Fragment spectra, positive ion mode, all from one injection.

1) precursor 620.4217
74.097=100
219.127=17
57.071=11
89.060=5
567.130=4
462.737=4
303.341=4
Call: By mass alone: 89.060 C4H9O2+, 74.097 C4H12N+, 57.071 C4H9+. It comes off at 3.7 min.

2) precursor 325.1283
74.097=100
59.050=83 [C3H7O+]
173.096=37 [C12H13O+]
261.111=37
233.117=34 [C14H17O3+ (C2H4O4 lost)]
215.107=32 [C14H15O2+]
219.100=32
243.100=26
119.086=26 [C9H11+]
159.117=24 [C12H15+]
307.120=24
187.111=23 [C13H15O+]
159.080=23 [C11H11O+]
325.124=22
201.091=22 [C13H13O2+]
177.091=22 [C11H13O2+]
191.106=22 [C12H15O2+]
163.075=22 [C10H11O2+]
75.100=22
133.101=21 [C10H13+]
131.086=21 [C10H11+]
279.124=21 [C15H19O5+ (CH2O2 lost)]
89.060=21 [C4H9O2+]
157.101=20 [C12H13+]
175.075=20
145.101=19 [C11H13+]
247.098=19 [C14H15O4+ (C2H6O3 lost)]
147.080=18 [C10H11O+]
161.096=18 [C11H13O+]
83.049=17 [C5H7O+]
191.069=17
197.096=17 [C14H13O+]
149.060=16 [C9H9O2+]
121.065=16 [C8H9O+]
289.106=16
171.116=15 [C13H15+]
Call: Likely formula C16H20O7 ([M+H]+, ion C16H21O7+). It comes off at 3.7 min.

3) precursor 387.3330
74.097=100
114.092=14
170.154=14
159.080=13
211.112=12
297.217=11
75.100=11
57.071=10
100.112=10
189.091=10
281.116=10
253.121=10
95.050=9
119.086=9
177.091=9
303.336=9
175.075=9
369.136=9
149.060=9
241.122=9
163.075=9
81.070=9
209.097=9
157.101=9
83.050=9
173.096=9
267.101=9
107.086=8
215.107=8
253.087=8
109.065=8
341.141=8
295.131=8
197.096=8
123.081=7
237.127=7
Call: By mass alone: 123.081 C8H11O+, 119.086 C9H11+, 114.092 C6H12NO+, 109.065 C7H9O+, 107.086 C8H11+, 100.112 C6H14N+, 95.050 C6H7O+, 83.050 C5H7O+, 81.070 C6H9+, 74.097 C4H12N+. Formula candidates: C20H43N4O3+ (score 0.22, explains 54%). It comes off at 3.7 min.

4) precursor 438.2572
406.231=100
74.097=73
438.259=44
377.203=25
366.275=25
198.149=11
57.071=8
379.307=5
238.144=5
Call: Mass differences fit CH4O to 406.231. By mass alone: 74.097 C4H12N+, 57.071 C4H9+. It comes off at 3.7 min.

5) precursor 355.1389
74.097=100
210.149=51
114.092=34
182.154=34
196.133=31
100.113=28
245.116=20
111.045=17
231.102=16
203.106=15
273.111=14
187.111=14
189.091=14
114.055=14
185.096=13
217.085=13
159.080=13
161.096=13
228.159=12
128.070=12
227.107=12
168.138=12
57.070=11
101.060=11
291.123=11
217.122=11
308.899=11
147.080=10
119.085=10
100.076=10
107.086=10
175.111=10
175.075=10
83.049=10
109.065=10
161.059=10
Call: Ion formula C17H23O8+; adduct and structure open. A better scan would help confirm this. Some main peaks are unassigned, so the spectrum may be mixed. It comes off at 3.7 min.

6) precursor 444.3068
74.097=100 [C4H12N+]
226.144=40 [C12H20NO3+]
353.207=25
57.071=10 [C4H9+]
156.066=9 [C7H10NO3+]
126.091=9 [C7H12NO+]
371.220=8 [C18H31N2O6+ (C4H11N lost)]
100.112=7 [C6H14N+]
243.170=7 [C12H23N2O3+]
210.148=7
101.060=5 [C5H9O2+]
72.081=4 [C4H10N+]
Call: Likely formula C22H41N3O6 ([M+H]+, ion C22H42N3O6+). A better scan would help confirm this. It comes off at 3.6 min.

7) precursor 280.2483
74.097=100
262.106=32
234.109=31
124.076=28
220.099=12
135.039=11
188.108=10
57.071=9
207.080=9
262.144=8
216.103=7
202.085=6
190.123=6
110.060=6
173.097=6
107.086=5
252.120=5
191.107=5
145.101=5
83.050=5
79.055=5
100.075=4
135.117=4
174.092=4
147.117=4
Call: By mass alone: 74.097 C4H12N+. It comes off at 3.7 min.

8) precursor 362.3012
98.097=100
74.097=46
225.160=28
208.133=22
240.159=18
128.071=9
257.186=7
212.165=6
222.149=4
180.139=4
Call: By mass alone: 128.071 C6H10NO2+, 98.097 C6H12N+, 74.097 C4H12N+. Formula candidates: C18H40N3O4+ (score 0.23, explains 52%). It comes off at 3.6 min.

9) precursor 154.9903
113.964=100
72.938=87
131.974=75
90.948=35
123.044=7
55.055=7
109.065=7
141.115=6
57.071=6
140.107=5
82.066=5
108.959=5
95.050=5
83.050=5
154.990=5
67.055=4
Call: Likely inorganic or metal-containing ion. It comes off at 3.7 min.

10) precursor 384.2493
210.149=100 [C12H20NO2+]
182.154=35 [C11H20NO+]
228.159=25 [C12H22NO3+]
337.212=24 [C18H29N2O4+ (CH5NO lost)]
112.112=24 [C7H14N+]
355.223=17 [C18H31N2O5+ (CH3N lost)]
256.202=16 [C13H26N3O2+]
128.071=15 [C6H10NO2+]
100.112=15 [C6H14N+]
111.044=9 [C6H7O2+]
140.071=7 [C7H10NO2+]
227.175=5 [C12H23N2O2+]
Call: Best ion formula, uncertain: C19H34N3O5+. It comes off at 3.7 min.

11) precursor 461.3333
210.149=100 [C12H20NO2+]
355.222=55
337.213=33
228.160=26 [C12H22NO3+]
182.154=21 [C11H20NO+]
256.201=20
112.112=12 [C7H14N+]
100.113=10 [C6H14N+]
74.097=10 [C4H12N+]
128.071=9 [C6H10NO2+]
220.844=7
111.045=5 [C6H7O2+]
227.175=5 [C12H23N2O2+]
257.185=5
140.070=5
Call: Best ion formula, uncertain: C22H45N4O6+. This ion alone may not settle the call. It comes off at 3.7 min.

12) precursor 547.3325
89.060=100 [C4H9O2+]
133.086=34 [C6H13O3+]
217.017=14
87.045=13 [C4H7O2+]
74.097=11
217.044=10
303.316=5
Call: Tentatively dodecaethylene glycol, OCCOCCOCCOCCOCCOCCOCCOCCOCCOCCOCCOCCO (C24H50O13, [M+H]+). A better scan would help confirm this. It comes off at 3.7 min.
Structure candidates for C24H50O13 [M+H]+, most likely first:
- dodecaethylene glycol, OCCOCCOCCOCCOCCOCCOCCOCCOCCOCCOCCOCCO: 59%
- none of these: 41%

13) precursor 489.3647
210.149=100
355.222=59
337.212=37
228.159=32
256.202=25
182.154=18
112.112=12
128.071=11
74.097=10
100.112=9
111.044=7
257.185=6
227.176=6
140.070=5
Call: By mass alone: 128.071 C6H10NO2+, 112.112 C7H14N+, 111.044 C6H7O2+, 100.112 C6H14N+. It comes off at 3.7 min.

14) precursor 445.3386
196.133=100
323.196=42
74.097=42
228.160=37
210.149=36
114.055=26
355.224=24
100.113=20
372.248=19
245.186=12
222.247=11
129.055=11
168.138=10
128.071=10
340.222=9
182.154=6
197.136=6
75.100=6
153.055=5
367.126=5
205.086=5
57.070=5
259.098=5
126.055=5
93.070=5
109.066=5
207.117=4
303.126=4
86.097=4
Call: By mass alone: 168.138 C10H18NO+, 129.055 C6H9O3+, 128.071 C6H10NO2+, 114.055 C5H8NO2+, 100.113 C6H14N+, 74.097 C4H12N+. It comes off at 3.7 min.

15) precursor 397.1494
74.097=100
227.107=26 [C15H15O2+]
128.107=25
315.123=25 [C18H19O5+ (CH6O4 lost)]
114.091=21
112.112=21
213.090=20
333.134=19 [C18H21O6+ (CH2O2 + H2O lost)]
157.101=19 [C12H13+]
287.129=19 [C17H19O4+]
245.118=18 [C15H17O3+]
273.112=18
185.096=18 [C13H13O+]
83.086=18 [C6H11+]
255.171=17
189.091=17 [C12H13O2+]
163.075=17 [C10H11O2+]
215.106=17
83.049=17 [C5H7O+]
255.101=16
379.142=16
173.096=15 [C12H13O+]
229.085=15
161.096=14 [C11H13O+]
269.117=14
203.106=14 [C13H15O2+]
175.075=14 [C11H11O2+]
69.034=14 [C4H5O+]
199.111=14 [C14H15O+]
291.122=14
187.112=13 [C13H15O+]
213.127=13 [C15H17O+]
201.091=13 [C13H13O2+]
177.090=13
271.131=13
57.071=13 [C4H9+]
Call: Likely formula C19H24O9 ([M+H]+, ion C19H25O9+). It comes off at 3.6 min.

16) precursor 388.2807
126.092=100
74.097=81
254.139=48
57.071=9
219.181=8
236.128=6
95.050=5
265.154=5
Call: By mass alone: 126.092 C7H12NO+, 74.097 C4H12N+. Formula candidates: C19H38N3O5+ (score 0.14, explains 47%). It comes off at 3.7 min.

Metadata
Source given for the study: environmental samples
MS platform: Q Exactive
Study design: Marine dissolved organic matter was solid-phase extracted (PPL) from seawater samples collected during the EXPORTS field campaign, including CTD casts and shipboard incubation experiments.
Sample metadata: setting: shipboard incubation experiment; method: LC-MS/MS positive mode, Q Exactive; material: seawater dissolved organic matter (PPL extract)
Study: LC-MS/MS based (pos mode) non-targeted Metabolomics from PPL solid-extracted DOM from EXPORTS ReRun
Keywords: dom, EXPORTS, Marine Metabolomics
